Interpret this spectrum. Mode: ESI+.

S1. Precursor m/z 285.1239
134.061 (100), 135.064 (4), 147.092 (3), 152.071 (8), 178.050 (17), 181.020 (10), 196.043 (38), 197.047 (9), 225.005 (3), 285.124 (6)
Ion formula probably C16H17N2O3+. Retention 558 s.
Peak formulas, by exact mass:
- m/z 134.061 C8H8NO+
- m/z 152.071 C8H10NO2+
- m/z 178.050 C9H8NO3+
- m/z 285.124 C16H17N2O3+ precursor

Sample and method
Source given for the study: environmental samples
Study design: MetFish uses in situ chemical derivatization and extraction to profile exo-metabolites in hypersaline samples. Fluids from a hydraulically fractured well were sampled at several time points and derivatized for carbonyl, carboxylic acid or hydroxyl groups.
Method: hydroxyl derivatization
Material: fracking fluid
Study: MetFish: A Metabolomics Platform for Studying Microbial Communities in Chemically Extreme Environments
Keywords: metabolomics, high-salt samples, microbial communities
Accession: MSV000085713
